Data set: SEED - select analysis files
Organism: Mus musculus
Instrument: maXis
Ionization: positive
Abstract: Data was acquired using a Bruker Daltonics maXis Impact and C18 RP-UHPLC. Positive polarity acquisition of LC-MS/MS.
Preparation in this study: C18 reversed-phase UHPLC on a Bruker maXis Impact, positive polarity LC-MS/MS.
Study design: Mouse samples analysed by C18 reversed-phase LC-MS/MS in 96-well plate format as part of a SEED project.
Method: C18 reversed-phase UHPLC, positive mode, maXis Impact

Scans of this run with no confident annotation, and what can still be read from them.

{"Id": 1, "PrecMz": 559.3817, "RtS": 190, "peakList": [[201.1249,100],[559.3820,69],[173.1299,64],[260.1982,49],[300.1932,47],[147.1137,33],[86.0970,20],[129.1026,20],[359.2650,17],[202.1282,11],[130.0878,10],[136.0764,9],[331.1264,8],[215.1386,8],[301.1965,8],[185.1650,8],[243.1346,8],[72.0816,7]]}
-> Low-mass fragments fit 147.1137 C6H15N2O2+, 130.0878 C6H12NO2+, 86.0970 C5H12N+, 72.0816 C4H10N+. No formula scored well. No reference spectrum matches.

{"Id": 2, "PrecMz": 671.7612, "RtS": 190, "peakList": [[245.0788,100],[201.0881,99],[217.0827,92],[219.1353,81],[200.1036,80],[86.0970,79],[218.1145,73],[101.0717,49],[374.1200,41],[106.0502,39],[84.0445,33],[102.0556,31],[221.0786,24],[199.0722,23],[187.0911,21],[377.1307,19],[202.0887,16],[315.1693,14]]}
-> Low-mass fragments fit 106.0502 C3H8NO3+, 102.0556 C4H8NO2+, 101.0717 C4H9N2O+, 86.0970 C5H12N+, 84.0445 C4H6NO+. No formula scored well. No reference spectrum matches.

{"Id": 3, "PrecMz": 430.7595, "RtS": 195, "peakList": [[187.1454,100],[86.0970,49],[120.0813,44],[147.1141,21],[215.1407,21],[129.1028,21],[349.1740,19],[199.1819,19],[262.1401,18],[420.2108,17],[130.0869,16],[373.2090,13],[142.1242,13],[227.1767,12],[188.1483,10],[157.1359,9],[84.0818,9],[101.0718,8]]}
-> Low-mass fragments fit 142.1242 C8H16NO+, 120.0813 C8H10N+, 101.0718 C4H9N2O+, 86.0970 C5H12N+, 84.0818 C5H10N+. No formula scored well. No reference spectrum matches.

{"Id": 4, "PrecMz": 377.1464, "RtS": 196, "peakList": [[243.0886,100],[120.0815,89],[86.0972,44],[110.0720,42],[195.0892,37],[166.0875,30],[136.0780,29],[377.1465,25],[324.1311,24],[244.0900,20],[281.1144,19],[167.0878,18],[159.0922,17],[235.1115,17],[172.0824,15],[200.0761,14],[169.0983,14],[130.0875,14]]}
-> Tentatively Riboflavin, Cc1cc2nc3c(=O)[nH]c(=O)nc-3n(CC(O)C(O)C(O)CO)c2cc1C (C17H20N4O6, [M+H]+).
Fragment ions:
377.1465 C17H21N4O6+ precursor
281.1144 C13H17N2O5+ (loss of C4H4N2O)
235.1115 C15H13N3+•
195.0892 C8H11N4O2+
169.0983 C8H13N2O2+
166.0875 C9H12NO2+
159.0922 C10H11N2+
130.0875 C6H12NO2+
120.0815 C8H10N+
110.0720 C5H8N3+
86.0972 C5H12N+
Candidates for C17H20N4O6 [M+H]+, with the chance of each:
Riboflavin, Cc1cc2nc3c(=O)[nH]c(=O)nc-3n(CC(O)C(O)C(O)CO)c2cc1C: 0.56
Cc1cc2nc3[nH]c(=O)n(CC(O)C(O)C(O)CO)c(=O)c3nc2cc1C: 0.09
Cc1cc2nc(-c3nnco3)c(=O)n(CC(O)C(O)C(O)CO)c2cc1C: 0.07
Cc1cccc2c1nc1c(=O)n(C)c(=O)nc-1n2CC(O)C(O)C(O)CO: 0.05
none of these: 0.23

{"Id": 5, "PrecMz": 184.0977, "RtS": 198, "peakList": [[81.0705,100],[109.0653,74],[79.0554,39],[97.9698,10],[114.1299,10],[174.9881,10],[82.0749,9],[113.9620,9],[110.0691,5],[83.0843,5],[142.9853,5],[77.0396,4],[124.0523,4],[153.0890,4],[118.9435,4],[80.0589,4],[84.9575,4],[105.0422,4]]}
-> Best ion formula, uncertain: C9H14NO3+. May be an in-source fragment.
Fragment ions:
109.0653 C7H9O+ (loss of C2H5NO2)
81.0705 C6H9+
79.0554 C6H7+
77.0396 C6H5+

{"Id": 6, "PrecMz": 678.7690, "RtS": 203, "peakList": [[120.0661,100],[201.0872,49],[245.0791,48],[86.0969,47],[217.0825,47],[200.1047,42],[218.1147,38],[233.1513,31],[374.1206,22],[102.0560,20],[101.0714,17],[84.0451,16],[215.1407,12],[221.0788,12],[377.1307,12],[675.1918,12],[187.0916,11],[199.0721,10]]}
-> Low-mass fragments fit 120.0661 C4H10NO3+, 102.0560 C4H8NO2+, 101.0714 C4H9N2O+, 86.0969 C5H12N+, 84.0451 C4H6NO+. No formula scored well. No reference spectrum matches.

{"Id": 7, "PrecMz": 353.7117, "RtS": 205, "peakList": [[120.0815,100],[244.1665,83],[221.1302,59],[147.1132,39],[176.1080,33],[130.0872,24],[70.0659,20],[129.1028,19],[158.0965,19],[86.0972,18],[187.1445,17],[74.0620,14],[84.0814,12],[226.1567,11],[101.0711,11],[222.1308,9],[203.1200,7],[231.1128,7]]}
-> Low-mass fragments fit 147.1132 C6H15N2O2+, 120.0815 C8H10N+, 101.0711 C4H9N2O+, 86.0972 C5H12N+, 84.0814 C5H10N+, 70.0659 C4H8N+. No formula scored well. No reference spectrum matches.

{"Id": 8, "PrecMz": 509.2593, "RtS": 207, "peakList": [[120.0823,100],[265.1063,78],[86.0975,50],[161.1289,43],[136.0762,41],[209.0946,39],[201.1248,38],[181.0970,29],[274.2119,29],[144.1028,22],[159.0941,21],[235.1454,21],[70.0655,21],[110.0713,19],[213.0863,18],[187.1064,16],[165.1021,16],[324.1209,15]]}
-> Low-mass fragments fit 120.0823 C8H10N+, 110.0713 C5H8N3+, 86.0975 C5H12N+, 70.0655 C4H8N+. No formula scored well. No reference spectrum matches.
